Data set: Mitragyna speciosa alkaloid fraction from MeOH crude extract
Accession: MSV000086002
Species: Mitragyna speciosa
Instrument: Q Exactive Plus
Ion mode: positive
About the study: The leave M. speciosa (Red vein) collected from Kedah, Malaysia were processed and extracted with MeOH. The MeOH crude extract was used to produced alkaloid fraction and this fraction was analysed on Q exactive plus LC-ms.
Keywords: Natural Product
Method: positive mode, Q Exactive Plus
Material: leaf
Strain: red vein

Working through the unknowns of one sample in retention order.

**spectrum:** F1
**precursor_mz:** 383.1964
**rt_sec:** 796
160.0753 = 100 = C10H10NO+
226.1432 = 37 = C12H20NO3+
110.0963 = 23 = C7H12N+
238.1432 = 20 = C13H20NO3+
314.1379 = 12 = C18H20NO4+ loss of C4H7N
353.1851 = 9 = C21H25N2O3+ loss of CH2O
174.0910 = 9 = C11H12NO+
186.0910 = 8 = C12H12NO+
84.0809 = 6 = C5H10N+
129.0543 = 6 = C6H9O3+
168.1015 = 5 = C9H14NO2+
115.0388 = 5 = C5H7O3+
75.0442 = 4 = C3H7O2+
194.1172 = 4 = C11H16NO2+
146.0597 = 4
95.0492 = 4
256.0964 = 3
172.0752 = 3
282.1119 = 3
56.0498 = 3
166.0858 = 2
171.1013 = 2
215.1175 = 2
269.1642 = 2
132.0805 = 2
198.0909 = 2
368.1848 = 2
252.1376 = 2
//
Likely formula C22H26N2O4 ([M+H]+, ion C22H27N2O4+). Estimated probability 0.89.

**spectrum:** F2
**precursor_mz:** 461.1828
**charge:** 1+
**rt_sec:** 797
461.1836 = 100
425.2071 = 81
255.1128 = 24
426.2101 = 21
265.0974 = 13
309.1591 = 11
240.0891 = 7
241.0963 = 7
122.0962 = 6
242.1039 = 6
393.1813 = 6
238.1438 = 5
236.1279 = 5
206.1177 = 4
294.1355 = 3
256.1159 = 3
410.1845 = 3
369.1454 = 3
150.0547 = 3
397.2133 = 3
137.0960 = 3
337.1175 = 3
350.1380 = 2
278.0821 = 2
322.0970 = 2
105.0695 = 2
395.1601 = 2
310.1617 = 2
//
Mass differences fit HCl to 425.2071. Small ions: 122.0962 C8H12N+.

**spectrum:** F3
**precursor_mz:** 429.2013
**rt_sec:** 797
238.1435 = 100 = C13H20NO3+
429.2022 = 82 = C23H29N2O6+ (precursor)
206.0811 = 76 = C11H12NO3+
176.0704 = 50 = C10H10NO2+
110.0965 = 43 = C7H12N+
86.0603 = 42 = C4H8NO+
178.0497 = 42 = C9H8NO3+
315.1700 = 31 = C18H23N2O3+
399.1910 = 30 = C22H27N2O5+ loss of CH2O
226.1436 = 30 = C12H20NO3+
129.0545 = 29 = C6H9O3+
56.0499 = 23 = C3H6N+
115.0390 = 21 = C5H7O3+
152.0704 = 21 = C8H10NO2+
75.0443 = 19 = C3H7O2+
190.0860 = 18 = C11H12NO2+
122.0964 = 18 = C8H12N+
287.1387 = 13 = C16H19N2O3+
395.1960 = 12
188.0704 = 12 = C11H10NO2+
224.1280 = 11 = C12H18NO3+
160.0755 = 11 = C10H10NO+
206.1160 = 10
108.0808 = 10 = C7H10N+
178.0858 = 9 = C10H12NO2+
204.0652 = 8 = C11H10NO3+
70.0654 = 8 = C4H8N+
168.1019 = 8 = C9H14NO2+
//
Likely formula C23H28N2O6 ([M+H]+, ion C23H29N2O6+). Estimated probability 0.84.

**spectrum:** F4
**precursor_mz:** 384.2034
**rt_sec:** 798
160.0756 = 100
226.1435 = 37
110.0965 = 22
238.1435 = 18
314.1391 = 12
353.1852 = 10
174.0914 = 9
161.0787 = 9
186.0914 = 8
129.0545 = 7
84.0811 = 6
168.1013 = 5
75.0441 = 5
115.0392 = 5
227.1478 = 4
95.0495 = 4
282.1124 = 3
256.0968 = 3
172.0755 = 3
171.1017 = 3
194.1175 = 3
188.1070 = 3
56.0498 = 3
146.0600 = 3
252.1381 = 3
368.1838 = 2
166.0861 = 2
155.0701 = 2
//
Small ions: 110.0965 C7H12N+, 84.0811 C5H10N+. Tentative formulas, best first: C19H30NO7+ (89% of fragment height).

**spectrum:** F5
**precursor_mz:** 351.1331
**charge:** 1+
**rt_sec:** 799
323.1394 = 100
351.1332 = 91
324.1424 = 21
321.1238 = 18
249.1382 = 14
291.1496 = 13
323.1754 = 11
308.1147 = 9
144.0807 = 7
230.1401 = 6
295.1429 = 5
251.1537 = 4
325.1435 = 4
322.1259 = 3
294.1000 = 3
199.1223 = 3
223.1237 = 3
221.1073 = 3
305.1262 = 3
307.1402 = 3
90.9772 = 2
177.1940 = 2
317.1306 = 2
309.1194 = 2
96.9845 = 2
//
Mass differences fit CO to 323.1394, CH2O to 321.1238. Tentative formulas, best first: C20H19N2O4+ (71% of fragment height). Top candidate: [M+H]+ of C20H18N2O4. Under C20H19N2O4+: fragment formulas: 323.1394 C19H19N2O3+, 321.1238 C19H17N2O3+, 295.1429 C18H19N2O2+, 249.1382 C17H17N2+, 144.0807 C10H10N+.

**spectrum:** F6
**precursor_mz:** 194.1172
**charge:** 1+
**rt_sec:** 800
194.1174 = 100 = C11H16NO2+ (precursor)
135.0439 = 51 = C8H7O2+ loss of C3H9N
89.0599 = 21
58.0655 = 15 = C3H8N+
71.9522 = 9
133.0857 = 6
136.0471 = 5
130.9890 = 5
107.0492 = 3 = C7H7O+ loss of C4H9NO
107.9599 = 2
128.0191 = 2
109.9587 = 2
112.9784 = 2
148.0390 = 2
107.0703 = 2
129.0205 = 2
137.0958 = 2
130.0165 = 2
113.9633 = 1
135.1164 = 1
131.9746 = 1
171.9595 = 1
192.1383 = 1
107.0856 = 1
146.0304 = 1
135.0799 = 1
138.0654 = 1
152.0696 = 1
//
Tentative composition C11H16NO2+. The call may need more than this one scan. Estimated probability 0.82.
Possible structures (probability): (4-carboxyphenyl)methyl-trimethylazanium, C[N+](C)(C)Cc1ccc(C(=O)O)cc1 as [M]+ 0.18; (3-carboxyphenyl)methyl-trimethylazanium, C[N+](C)(C)Cc1cccc(C(=O)O)c1 as [M]+ 0.13; 1,3-Benzodioxolylbutanamine, CCC(N)Cc1ccc2c(c1)OCO2 as [M+H]+ 0.04; other 0.65

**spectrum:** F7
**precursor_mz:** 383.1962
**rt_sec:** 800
160.0755 = 100 = C10H10NO+
226.1434 = 36 = C12H20NO3+
110.0964 = 22 = C7H12N+
238.1434 = 20 = C13H20NO3+
314.1381 = 13 = C18H20NO4+ loss of C4H7N
353.1857 = 10 = C21H25N2O3+ loss of CH2O
383.1960 = 10 = C22H27N2O4+ (precursor)
174.0912 = 9 = C11H12NO+
186.0911 = 8 = C12H12NO+
129.0545 = 6 = C6H9O3+
84.0810 = 6 = C5H10N+
168.1017 = 6 = C9H14NO2+
115.0389 = 4 = C5H7O3+
75.0443 = 4
194.1174 = 4
146.0598 = 4
95.0492 = 4
256.0964 = 3
172.0754 = 3
282.1123 = 3
171.1014 = 3
198.0911 = 3
252.1385 = 3
215.1178 = 3
56.0499 = 3
132.0806 = 3
312.1586 = 2
368.1852 = 2
//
Likely formula C22H26N2O4 ([M+H]+, ion C22H27N2O4+). Estimated probability 0.89.

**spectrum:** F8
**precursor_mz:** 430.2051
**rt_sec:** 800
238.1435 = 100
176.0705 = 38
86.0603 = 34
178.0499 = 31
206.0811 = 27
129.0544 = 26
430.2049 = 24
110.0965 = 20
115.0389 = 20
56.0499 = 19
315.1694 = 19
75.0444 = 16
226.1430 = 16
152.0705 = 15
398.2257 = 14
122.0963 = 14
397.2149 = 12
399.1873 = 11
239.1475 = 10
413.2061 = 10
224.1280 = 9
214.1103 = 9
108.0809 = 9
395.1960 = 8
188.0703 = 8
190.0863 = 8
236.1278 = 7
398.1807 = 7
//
Likely formula C23H28N2O6 ([M+H]+, ion C23H29N2O6+). What was isolated is the M+1 isotope of that ion. Estimated probability 0.76.

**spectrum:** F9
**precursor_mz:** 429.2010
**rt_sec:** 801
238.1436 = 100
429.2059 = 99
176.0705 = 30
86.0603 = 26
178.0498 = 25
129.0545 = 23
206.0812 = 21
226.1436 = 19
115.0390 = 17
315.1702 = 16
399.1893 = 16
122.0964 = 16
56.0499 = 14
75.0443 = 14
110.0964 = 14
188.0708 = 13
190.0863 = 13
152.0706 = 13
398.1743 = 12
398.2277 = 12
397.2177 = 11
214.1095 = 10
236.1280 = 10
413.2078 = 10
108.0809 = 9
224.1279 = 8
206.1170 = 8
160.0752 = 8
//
Mass differences fit CH2O to 399.1893. Tentative formulas, best first: C23H29N2O6+ (92% of fragment height). Top candidate: [M+H]+ of C23H28N2O6. Under C23H29N2O6+: main product ions: 399.1893 C22H27N2O5+, 315.1702 C18H23N2O3+, 238.1436 C13H20NO3+, 236.1280 C13H18NO3+, 226.1436 C12H20NO3+, 224.1279 C12H18NO3+, 206.1170 C12H16NO2+, 206.0812 C11H12NO3+, 190.0863 C11H12NO2+, 188.0708 C11H10NO2+, 178.0498 C9H8NO3+, 176.0705 C10H10NO2+, 160.0752 C10H10NO+, 152.0706 C8H10NO2+, 129.0545 C6H9O3+, 122.0964 C8H12N+, 115.0390 C5H7O3+, 110.0964 C7H12N+, 108.0809 C7H10N+, 86.0603 C4H8NO+, 75.0443 C3H7O2+, 56.0499 C3H6N+.

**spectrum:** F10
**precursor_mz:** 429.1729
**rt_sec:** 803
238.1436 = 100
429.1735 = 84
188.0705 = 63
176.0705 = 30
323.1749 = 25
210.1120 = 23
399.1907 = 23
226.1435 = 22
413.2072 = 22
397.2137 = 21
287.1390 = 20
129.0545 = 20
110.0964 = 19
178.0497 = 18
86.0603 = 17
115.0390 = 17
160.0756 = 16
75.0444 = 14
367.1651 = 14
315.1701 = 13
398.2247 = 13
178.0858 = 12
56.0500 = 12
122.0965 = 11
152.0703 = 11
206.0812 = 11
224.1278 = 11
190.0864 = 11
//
Composition C18H30NaO10+; not identified further. This ion alone may not settle the call. Much of the strong signal is not assigned to this ion.

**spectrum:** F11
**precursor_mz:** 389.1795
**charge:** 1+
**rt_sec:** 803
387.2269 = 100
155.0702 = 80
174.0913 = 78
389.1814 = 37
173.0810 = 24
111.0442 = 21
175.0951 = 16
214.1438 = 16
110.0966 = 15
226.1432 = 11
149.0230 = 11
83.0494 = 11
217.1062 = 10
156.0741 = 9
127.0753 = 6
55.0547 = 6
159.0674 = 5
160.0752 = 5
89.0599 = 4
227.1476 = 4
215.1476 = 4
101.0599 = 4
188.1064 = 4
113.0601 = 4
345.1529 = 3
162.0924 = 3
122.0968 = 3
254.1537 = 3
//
Tentative composition C18H29O9+. The call may need more than this one scan.

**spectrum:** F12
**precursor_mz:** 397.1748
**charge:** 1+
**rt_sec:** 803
397.1751 = 100 = C22H25N2O5+ (precursor)
267.1127 = 10 = C16H15N2O2+
262.1460 = 6 = C18H18N2+•
190.0861 = 6 = C11H12NO2+
367.1651 = 5 = C21H23N2O4+ loss of CH2O
365.1491 = 5 = C21H21N2O4+ loss of CH4O
233.1069 = 4 = C16H13N2+
395.1999 = 3
174.0548 = 3 = C10H8NO2+
369.1813 = 3 = C21H25N2O4+ loss of CO
235.0863 = 3 = C15H11N2O+
321.1579 = 3
279.1486 = 3 = C18H19N2O+
176.0702 = 3 = C10H10NO2+
339.1333 = 2 = C19H19N2O4+ loss of C3H6O
137.0594 = 2 = C8H9O2+
268.1159 = 2
281.1281 = 2 = C17H17N2O2+
337.1535 = 2 = C20H21N2O3+ loss of C2H4O2
188.0708 = 2 = C11H10NO2+
202.0860 = 2 = C12H12NO2+
305.1276 = 2 = C19H17N2O2+ loss of C3H8O3
229.0971 = 2 = C13H13N2O2+
200.0701 = 2 = C12H10NO2+
277.0977 = 2 = C17H13N2O2+
277.1331 = 2 = C18H17N2O+
366.1511 = 1
231.1127 = 1 = C13H15N2O2+
//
Likely formula C22H24N2O5 ([M+H]+, ion C22H25N2O5+). Estimated probability 0.77.

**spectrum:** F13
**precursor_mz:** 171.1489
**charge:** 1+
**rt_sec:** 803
171.1491 = 100 = C9H19N2O+ (precursor)
89.0712 = 73 = C3H9N2O+ loss of C6H10
72.0447 = 49 = C3H6NO+ loss of C6H13N
83.0858 = 12 = C6H11+ loss of C3H8N2O
55.0547 = 4 = C4H7+
148.9768 = 4
88.9527 = 4
111.0442 = 2
90.0742 = 2
73.0482 = 2
88.0760 = 2
155.0700 = 2
111.0556 = 2
153.0655 = 1
146.9614 = 1
58.0655 = 1
101.0597 = 1
83.0494 = 1
109.1014 = 1
125.9610 = 1
107.0857 = 1
93.0576 = 1
106.9634 = 1
153.0910 = 1
84.0892 = 1
//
Likely formula C9H18N2O ([M+H]+, ion C9H19N2O+). Estimated probability 0.89.
Possible structures for C9H18N2O [M+H]+ (probability): 3-Cyclohexyl-1,1-dimethylurea, CN(C)C(=O)NC1CCCCC1 0.14; other 0.86

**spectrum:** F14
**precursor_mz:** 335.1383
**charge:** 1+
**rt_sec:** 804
335.1386 = 100 = C20H19N2O3+ (precursor)
305.0914 = 13 = C18H13N2O3+ loss of C2H6
306.0959 = 4
144.0806 = 3 = C10H10N+
320.1153 = 2 = C19H16N2O3+•
194.1181 = 1
307.1014 = 1
291.0746 = 1
206.1176 = 1
214.8493 = 1
//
Tentatively CCN(CC)c1ccc2cc(-c3nc4ccccc4o3)c(=O)oc2c1 (C20H18N2O3, [M+H]+). Estimated probability 0.53.
Possible structures for C20H18N2O3 [M+H]+ (probability): CCN(CC)c1ccc2cc(-c3nc4ccccc4o3)c(=O)oc2c1 0.53; other 0.47

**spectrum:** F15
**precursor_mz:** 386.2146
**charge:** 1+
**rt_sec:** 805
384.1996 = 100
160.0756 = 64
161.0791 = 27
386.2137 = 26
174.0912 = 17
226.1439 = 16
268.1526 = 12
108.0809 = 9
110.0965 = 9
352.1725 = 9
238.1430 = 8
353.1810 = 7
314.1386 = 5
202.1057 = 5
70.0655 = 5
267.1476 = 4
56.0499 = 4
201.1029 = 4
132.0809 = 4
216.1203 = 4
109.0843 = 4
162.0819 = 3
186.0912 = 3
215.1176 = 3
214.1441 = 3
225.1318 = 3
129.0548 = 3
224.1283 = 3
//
Composition C22H29N2O4+; not identified further. What was isolated is the M+1 isotope of that ion.

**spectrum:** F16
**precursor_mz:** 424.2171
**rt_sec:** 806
89.0599 = 100 = C4H9O2+
133.0858 = 51 = C6H13O3+
173.0808 = 51 = C8H13O4+
389.1803 = 42 = C18H29O9+ loss of H2O + NH3
155.0702 = 37 = C8H11O3+
217.1070 = 24 = C10H17O5+
73.0288 = 19 = C3H5O2+
406.2473 = 19
177.1123 = 16 = C8H17O4+
261.1333 = 16 = C12H21O6+
111.0441 = 15 = C6H7O2+
80.0548 = 15
102.0677 = 13
87.0443 = 11 = C4H7O2+
221.1380 = 10 = C10H21O5+
199.1250 = 9
390.1846 = 9
414.7619 = 7
58.0418 = 7
124.0807 = 7
406.7495 = 6
101.0598 = 6 = C5H9O2+
243.1515 = 6
383.1967 = 5
90.0632 = 5
156.0732 = 4
218.1108 = 4
407.2511 = 4
//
Likely formula C18H30O10 ([M+NH4]+, ion C18H34NO10+). Class: Carboxylic acids and derivatives. This scan alone may not settle the call. Estimated probability 0.92.
Possible structures for C18H30O10 [M+NH4]+ (probability): O=C(O)CCCCC(=O)OCCOCCOCCOC(=O)CCCCC(=O)O 0.27; O=C(CCCCC(=O)OCCOC(=O)CCCCC(=O)OCCO)OCCO 0.05; O=C(O)CCCCC(=O)OCCOCCOC(=O)CCCCC(=O)OCCO (in silico) 0.03; other 0.65

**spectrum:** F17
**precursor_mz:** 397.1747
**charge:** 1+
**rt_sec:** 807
397.1748 = 100 = C22H25N2O5+ (precursor)
267.1130 = 13 = C16H15N2O2+
395.1977 = 7
262.1460 = 7 = C18H18N2+•
174.0910 = 6 = C11H12NO+
369.1806 = 6 = C21H25N2O4+ loss of CO
233.1070 = 5 = C16H13N2+
365.1472 = 4
190.0868 = 4 = C11H12NO2+
279.1483 = 4 = C18H19N2O+
235.0863 = 3 = C15H11N2O+
231.1119 = 3 = C13H15N2O2+
321.1600 = 3 = C20H21N2O2+ loss of C2H4O3
268.1156 = 3
367.1637 = 3 = C21H23N2O4+ loss of CH2O
309.1221 = 2 = C18H17N2O3+ loss of C4H8O2
281.1279 = 2 = C17H17N2O2+
337.1542 = 2 = C20H21N2O3+ loss of C2H4O2
305.1286 = 2 = C19H17N2O2+ loss of C3H8O3
188.0697 = 2 = C11H10NO2+
263.1489 = 2
291.1124 = 2 = C18H15N2O2+
208.0983 = 2
277.1328 = 2 = C18H17N2O+
381.1810 = 2
366.1532 = 2
277.1002 = 2
146.0598 = 2 = C9H8NO+
//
Likely formula C22H24N2O5 ([M+H]+, ion C22H25N2O5+). Estimated probability 0.78.

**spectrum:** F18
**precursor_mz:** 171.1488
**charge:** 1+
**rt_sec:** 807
171.1490 = 100 = C9H19N2O+ (precursor)
89.0712 = 70 = C3H9N2O+ loss of C6H10
72.0447 = 50 = C3H6NO+ loss of C6H13N
83.0858 = 13 = C6H11+ loss of C3H8N2O
148.9767 = 4
55.0546 = 4 = C4H7+
88.9529 = 3
90.0745 = 3
58.0656 = 2
88.0760 = 2
111.0553 = 2
153.0659 = 1
73.0480 = 1
146.9611 = 1
153.0913 = 1
125.9612 = 1
109.1015 = 1
111.0442 = 1
128.9505 = 1
93.0701 = 1
135.0803 = 1
111.0805 = 1
//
Likely formula C9H18N2O ([M+H]+, ion C9H19N2O+). Estimated probability 0.89.
Possible structures for C9H18N2O [M+H]+ (probability): 3-Cyclohexyl-1,1-dimethylurea, CN(C)C(=O)NC1CCCCC1 0.14; other 0.86

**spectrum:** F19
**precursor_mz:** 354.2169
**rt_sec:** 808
251.1540 = 100 = C17H19N2+
144.0805 = 42 = C10H10N+
325.1909 = 38 = C20H25N2O2+ loss of CH3N
354.2177 = 34 = C21H28N3O2+ (precursor)
197.1073 = 22 = C13H13N2+
198.1147 = 20 = C13H14N2+•
168.1013 = 15 = C9H14NO2+
252.1577 = 15
293.1656 = 11 = C19H21N2O+ loss of C2H7NO
170.0964 = 8 = C12H12N+
253.1695 = 8 = C17H21N2+
110.0964 = 7 = C7H12N+
326.1946 = 5
199.1220 = 5 = C13H15N2+
337.1904 = 4
223.1220 = 4
222.1290 = 4
108.0807 = 3
169.1045 = 3
172.1115 = 3
145.0830 = 2
84.0803 = 2
294.1677 = 2
230.1400 = 2
305.1648 = 2
141.0915 = 2
139.8964 = 2
193.0014 = 2
//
Tentative composition C21H28N3O2+. Estimated probability 0.65.
